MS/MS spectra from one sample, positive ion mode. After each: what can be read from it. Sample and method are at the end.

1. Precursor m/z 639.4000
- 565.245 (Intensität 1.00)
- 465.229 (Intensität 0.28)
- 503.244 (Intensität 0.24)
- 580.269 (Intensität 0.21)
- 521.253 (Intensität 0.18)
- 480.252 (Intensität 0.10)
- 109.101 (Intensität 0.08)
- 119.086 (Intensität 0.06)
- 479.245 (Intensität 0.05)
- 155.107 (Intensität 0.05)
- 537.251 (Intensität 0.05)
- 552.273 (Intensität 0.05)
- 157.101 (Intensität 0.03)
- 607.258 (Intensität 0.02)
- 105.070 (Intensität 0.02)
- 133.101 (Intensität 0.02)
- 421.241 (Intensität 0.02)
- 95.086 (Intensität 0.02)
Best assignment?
Fragments with one fitting formula: 119.086 C9H11+, 109.101 C8H13+. Elutes at 11.5 min.

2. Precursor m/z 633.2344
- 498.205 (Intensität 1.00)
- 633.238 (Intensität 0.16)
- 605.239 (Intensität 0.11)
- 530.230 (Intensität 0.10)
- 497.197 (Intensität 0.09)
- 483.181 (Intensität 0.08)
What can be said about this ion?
Precursor loses CO to 605.239. Formula candidates: C35H37O11+ (score 0.63, explains 82%). If right, neutral C35H36O11, [M+H]+. Under C35H37O11+: assigned ions: 605.239 C34H37O10+, 497.197 C31H29O6+, 483.181 C30H27O6+. Elutes at 11.5 min.

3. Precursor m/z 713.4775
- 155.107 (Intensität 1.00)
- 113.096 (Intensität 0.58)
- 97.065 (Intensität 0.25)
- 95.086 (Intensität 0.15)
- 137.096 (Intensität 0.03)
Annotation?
Formula candidates: C46H65O6+ (score 0.59, explains 96%). If right, neutral C46H64O6, [M+H]+. Under C46H65O6+: fragments: 155.107 C9H15O2+, 113.096 C7H13O+, 97.065 C6H9O+, 95.086 C7H11+. Elutes at 11.4 min.

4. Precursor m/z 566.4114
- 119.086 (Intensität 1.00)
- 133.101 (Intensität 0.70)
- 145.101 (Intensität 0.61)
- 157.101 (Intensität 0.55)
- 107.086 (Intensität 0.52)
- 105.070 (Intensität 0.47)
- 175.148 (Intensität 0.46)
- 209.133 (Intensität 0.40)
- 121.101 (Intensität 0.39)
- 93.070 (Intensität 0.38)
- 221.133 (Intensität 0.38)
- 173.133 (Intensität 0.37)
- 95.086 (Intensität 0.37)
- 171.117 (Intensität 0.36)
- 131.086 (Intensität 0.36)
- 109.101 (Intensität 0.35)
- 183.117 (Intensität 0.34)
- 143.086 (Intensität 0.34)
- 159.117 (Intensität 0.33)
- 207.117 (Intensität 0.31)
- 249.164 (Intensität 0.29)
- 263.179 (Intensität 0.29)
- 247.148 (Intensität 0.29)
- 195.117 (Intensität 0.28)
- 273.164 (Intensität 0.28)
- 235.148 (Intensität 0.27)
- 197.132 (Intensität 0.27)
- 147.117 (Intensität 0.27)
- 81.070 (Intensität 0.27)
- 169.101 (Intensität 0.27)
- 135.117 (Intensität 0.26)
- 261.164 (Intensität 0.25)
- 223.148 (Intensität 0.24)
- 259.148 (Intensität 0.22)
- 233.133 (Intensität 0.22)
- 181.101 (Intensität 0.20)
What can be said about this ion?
Fragments with one fitting formula: 173.133 C13H17+, 171.117 C13H15+, 169.101 C13H13+, 159.117 C12H15+, 157.101 C12H13+, 147.117 C11H15+, 145.101 C11H13+, 143.086 C11H11+, 135.117 C10H15+, 133.101 C10H13+, 131.086 C10H11+, 121.101 C9H13+, 119.086 C9H11+, 109.101 C8H13+, 107.086 C8H11+, 105.070 C8H9+, 95.086 C7H11+, 93.070 C7H9+, 81.070 C6H9+. Formula candidates: C38H52N3O+ (score 0.45, explains 100%). Elutes at 11.7 min.

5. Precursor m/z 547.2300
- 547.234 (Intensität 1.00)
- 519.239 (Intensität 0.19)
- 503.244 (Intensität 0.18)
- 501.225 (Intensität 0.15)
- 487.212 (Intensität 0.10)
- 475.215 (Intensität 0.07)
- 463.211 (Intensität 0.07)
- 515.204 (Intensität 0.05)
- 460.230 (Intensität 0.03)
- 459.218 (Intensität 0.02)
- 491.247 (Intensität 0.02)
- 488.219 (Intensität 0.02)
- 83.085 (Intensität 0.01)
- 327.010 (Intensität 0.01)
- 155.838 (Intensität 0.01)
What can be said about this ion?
Precursor loses CH4O to 515.204, CH2O2 to 501.225. Fragments with one fitting formula: 83.085 C6H11+. Elutes at 11.7 min.

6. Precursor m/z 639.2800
- 639.282 (Intensität 1.00) [precursor]
- 565.245 (Intensität 0.90) [C33H33N4O5+ loss of C3H6O2]
- 465.229 (Intensität 0.23)
- 580.269 (Intensität 0.18)
- 521.256 (Intensität 0.17) [C32H33N4O3+]
- 503.244 (Intensität 0.17)
- 607.258 (Intensität 0.09)
- 109.101 (Intensität 0.08) [C8H13+]
- 480.254 (Intensität 0.07) [C32H34NO3+]
- 119.086 (Intensität 0.06) [C9H11+]
- 479.245 (Intensität 0.06) [C30H31N4O2+]
- 147.117 (Intensität 0.03)
- 155.107 (Intensität 0.03)
- 133.101 (Intensität 0.03)
- 105.070 (Intensität 0.03)
- 552.273 (Intensität 0.03)
- 537.249 (Intensität 0.02)
- 93.070 (Intensität 0.02)
- 145.100 (Intensität 0.02)
- 159.117 (Intensität 0.02)
- 121.101 (Intensität 0.02)
- 143.086 (Intensität 0.02)
- 273.163 (Intensität 0.02)
Which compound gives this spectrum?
Tentative composition C36H39N4O7+. Elutes at 11.5 min.

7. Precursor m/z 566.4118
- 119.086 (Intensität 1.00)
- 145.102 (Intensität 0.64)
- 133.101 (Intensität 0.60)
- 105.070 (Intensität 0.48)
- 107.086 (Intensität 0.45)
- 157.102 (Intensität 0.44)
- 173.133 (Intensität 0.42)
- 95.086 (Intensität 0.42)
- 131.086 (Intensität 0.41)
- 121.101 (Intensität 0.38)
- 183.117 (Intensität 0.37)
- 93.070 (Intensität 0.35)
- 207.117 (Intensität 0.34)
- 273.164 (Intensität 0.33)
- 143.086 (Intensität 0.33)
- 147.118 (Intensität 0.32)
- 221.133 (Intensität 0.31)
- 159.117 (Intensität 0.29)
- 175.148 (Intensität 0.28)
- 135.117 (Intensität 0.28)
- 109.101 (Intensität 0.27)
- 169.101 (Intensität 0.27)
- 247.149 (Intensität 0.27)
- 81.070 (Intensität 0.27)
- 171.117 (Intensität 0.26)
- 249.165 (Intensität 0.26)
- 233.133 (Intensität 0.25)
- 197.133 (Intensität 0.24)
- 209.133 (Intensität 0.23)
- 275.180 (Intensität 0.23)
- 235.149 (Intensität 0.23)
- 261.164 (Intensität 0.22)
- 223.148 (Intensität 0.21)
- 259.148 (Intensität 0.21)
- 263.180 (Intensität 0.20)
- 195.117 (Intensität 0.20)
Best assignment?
Fragments with one fitting formula: 173.133 C13H17+, 171.117 C13H15+, 169.101 C13H13+, 159.117 C12H15+, 157.102 C12H13+, 147.118 C11H15+, 145.102 C11H13+, 143.086 C11H11+, 135.117 C10H15+, 133.101 C10H13+, 131.086 C10H11+, 121.101 C9H13+, 119.086 C9H11+, 109.101 C8H13+, 107.086 C8H11+, 105.070 C8H9+, 95.086 C7H11+, 93.070 C7H9+, 81.070 C6H9+. Formula candidates: C38H52N3O+ (score 0.08, explains 100%). Elutes at 12.1 min.

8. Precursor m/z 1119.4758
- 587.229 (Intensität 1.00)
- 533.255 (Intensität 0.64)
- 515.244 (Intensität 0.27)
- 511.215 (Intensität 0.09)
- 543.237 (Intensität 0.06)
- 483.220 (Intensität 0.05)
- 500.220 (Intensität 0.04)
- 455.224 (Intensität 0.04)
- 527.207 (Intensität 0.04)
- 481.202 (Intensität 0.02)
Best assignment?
Tentative composition C66H64N8NaO8+. This ion alone may not settle the call. Some main peaks are unassigned, so the spectrum may be mixed. Elutes at 11.4 min.

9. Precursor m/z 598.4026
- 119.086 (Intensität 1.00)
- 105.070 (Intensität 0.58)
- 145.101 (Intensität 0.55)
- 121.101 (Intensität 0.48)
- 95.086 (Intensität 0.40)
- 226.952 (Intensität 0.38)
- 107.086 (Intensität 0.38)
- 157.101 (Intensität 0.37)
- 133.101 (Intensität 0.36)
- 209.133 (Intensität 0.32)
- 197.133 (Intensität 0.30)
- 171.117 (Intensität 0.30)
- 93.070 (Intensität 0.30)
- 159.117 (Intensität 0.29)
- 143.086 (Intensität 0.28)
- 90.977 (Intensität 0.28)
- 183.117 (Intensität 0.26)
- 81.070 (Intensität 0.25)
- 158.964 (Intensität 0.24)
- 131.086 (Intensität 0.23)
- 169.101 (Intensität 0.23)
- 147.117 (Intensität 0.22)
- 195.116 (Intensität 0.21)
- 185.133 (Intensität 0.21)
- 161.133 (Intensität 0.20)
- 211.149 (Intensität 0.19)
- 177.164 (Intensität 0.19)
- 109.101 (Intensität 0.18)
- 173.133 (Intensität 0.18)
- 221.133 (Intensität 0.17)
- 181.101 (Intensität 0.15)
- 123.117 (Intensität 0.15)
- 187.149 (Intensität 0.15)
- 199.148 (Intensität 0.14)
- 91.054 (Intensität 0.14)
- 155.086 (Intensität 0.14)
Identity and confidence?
Fragments with one fitting formula: 173.133 C13H17+, 171.117 C13H15+, 169.101 C13H13+, 161.133 C12H17+, 159.117 C12H15+, 157.101 C12H13+, 155.086 C12H11+, 147.117 C11H15+, 145.101 C11H13+, 143.086 C11H11+, 133.101 C10H13+, 131.086 C10H11+, 123.117 C9H15+, 121.101 C9H13+, 119.086 C9H11+, 109.101 C8H13+, 107.086 C8H11+, 105.070 C8H9+, 95.086 C7H11+, 93.070 C7H9+, 91.054 C7H7+, 81.070 C6H9+. Elutes at 12.6 min.

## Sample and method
Source given for the study: environmental samples
Mass spectrometer: Q Exactive
Material: seawater dissolved organic matter
Extract: PPL solid-phase extraction, methanol elution
Method: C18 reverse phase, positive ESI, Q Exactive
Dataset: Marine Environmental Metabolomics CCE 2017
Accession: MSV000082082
